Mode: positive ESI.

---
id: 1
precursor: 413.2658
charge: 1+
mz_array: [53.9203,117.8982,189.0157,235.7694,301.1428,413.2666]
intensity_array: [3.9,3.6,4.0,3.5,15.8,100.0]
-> Tentatively Dioctyl Phthalate, CCCCCCCCOC(=O)c1ccccc1C(=O)OCCCCCCCC or a related isomer (C24H38O4, [M+Na]+). Retention 7.2 min.
Fragment ions: 301.1428 C16H22NaO4+; 413.2666 C24H38NaO4+ (precursor)
Possible structures for C24H38O4 [M+Na]+ (probability): Dioctyl Phthalate, CCCCCCCCOC(=O)c1ccccc1C(=O)OCCCCCCCC: 0.44; Diisooctyl phthalate, CC(C)CCCCCOC(=O)c1ccccc1C(=O)OCCCCCC(C)C: 0.10; CCCCCCC(C)OC(=O)c1ccccc1C(=O)OC(C)CCCCCC: 0.04; Di-n-2-propylpentylphthalate, CCCC(CCC)COC(=O)c1ccccc1C(=O)OCC(CCC)CCC: 0.04; other: 0.38

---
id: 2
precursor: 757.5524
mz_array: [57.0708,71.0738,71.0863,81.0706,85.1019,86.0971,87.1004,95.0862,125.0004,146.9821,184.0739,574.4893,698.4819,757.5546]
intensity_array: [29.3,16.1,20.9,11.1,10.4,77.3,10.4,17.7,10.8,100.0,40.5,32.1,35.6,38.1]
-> Best ion formula, uncertain: C41H78N2O8P+. This ion alone may not settle the call. Retention 4.7 min.
Fragment ions: 57.0708 C4H9+; 71.0863 C5H11+; 81.0706 C6H9+; 85.1019 C6H13+; 86.0971 C5H12N+; 95.0862 C7H11+; 125.0004 C2H6O4P+; 184.0739 C5H15NO4P+; 698.4819 C38H69NO8P+ (loss of C3H9N); 757.5546 C41H78N2O8P+ (precursor)

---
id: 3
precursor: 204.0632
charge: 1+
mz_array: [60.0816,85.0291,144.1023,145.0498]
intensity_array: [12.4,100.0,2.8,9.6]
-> Best ion formula, uncertain: C4H15NO6P+. This ion alone may not settle the call. Retention 0.5 min.
Fragment ions: 85.0291 C4H5O2+

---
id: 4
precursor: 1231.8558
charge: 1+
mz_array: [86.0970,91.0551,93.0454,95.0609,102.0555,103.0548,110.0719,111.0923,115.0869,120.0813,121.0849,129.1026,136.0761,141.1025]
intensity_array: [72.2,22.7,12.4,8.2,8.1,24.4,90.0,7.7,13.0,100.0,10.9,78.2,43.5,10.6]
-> Small ions: 120.0813 C8H10N+, 115.0869 C5H11N2O+, 111.0923 C6H11N2+, 110.0719 C5H8N3+, 103.0548 C8H7+, 102.0555 C4H8NO2+, 95.0609 C5H7N2+, 93.0454 C5H5N2+, 91.0551 C7H7+, 86.0970 C5H12N+. Commonly read as 120.0813 (phenylalanine immonium), 110.0719 (histidine immonium), 91.0551 (benzyl or tropylium), though other structures fit. Formula: undetermined. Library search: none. Retention 6.1 min.

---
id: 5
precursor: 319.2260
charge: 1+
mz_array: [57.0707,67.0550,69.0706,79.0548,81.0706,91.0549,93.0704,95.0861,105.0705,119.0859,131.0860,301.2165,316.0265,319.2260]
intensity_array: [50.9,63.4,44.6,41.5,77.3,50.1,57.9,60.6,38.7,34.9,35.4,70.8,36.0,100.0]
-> Losses from the precursor: H2O to 301.2165. Small ions: 131.0860 C10H11+, 119.0859 C9H11+, 105.0705 C8H9+, 95.0861 C7H11+, 93.0704 C7H9+, 91.0549 C7H7+, 81.0706 C6H9+, 79.0548 C6H7+, 69.0706 C5H9+, 67.0550 C5H7+, 57.0707 C4H9+. Commonly read as 91.0549 (benzyl or tropylium), though other structures fit. Formula: undetermined. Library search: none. Retention 3.0 min.

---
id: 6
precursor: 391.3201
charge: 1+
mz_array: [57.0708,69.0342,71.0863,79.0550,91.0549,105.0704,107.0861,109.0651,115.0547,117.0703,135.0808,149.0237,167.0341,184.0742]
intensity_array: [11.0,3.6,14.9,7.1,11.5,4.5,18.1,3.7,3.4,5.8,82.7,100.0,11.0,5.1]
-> Ion formula C25H43O3+; adduct and structure open. Retention 3.4 min.
Fragment ions: 57.0708 C4H9+; 71.0863 C5H11+; 79.0550 C6H7+; 91.0549 C7H7+; 105.0704 C8H9+; 107.0861 C8H11+; 117.0703 C9H9+; 135.0808 C9H11O+

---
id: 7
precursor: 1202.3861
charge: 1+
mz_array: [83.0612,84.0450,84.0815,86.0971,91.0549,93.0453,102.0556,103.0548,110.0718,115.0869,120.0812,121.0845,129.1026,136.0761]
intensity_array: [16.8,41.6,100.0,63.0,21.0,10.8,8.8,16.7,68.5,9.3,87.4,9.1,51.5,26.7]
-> Small ions: 120.0812 C8H10N+, 115.0869 C5H11N2O+, 110.0718 C5H8N3+, 103.0548 C8H7+, 102.0556 C4H8NO2+, 93.0453 C5H5N2+, 91.0549 C7H7+, 86.0971 C5H12N+, 84.0815 C5H10N+, 84.0450 C4H6NO+, 83.0612 C4H7N2+. Commonly read as 120.0812 (phenylalanine immonium), 110.0718 (histidine immonium), 91.0549 (benzyl or tropylium), though other structures fit. Formula: undetermined. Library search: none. Retention 6.0 min.

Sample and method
Organism or sample type: Mus musculus
Acquired on: Q Exactive Plus
Health: healthy
Material: lung tissue
Method: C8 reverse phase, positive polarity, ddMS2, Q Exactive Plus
Treatment: uninfected control
Extract: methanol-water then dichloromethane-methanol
Latitude and longitude as deposited: 35.19 N, 97.44 W
Data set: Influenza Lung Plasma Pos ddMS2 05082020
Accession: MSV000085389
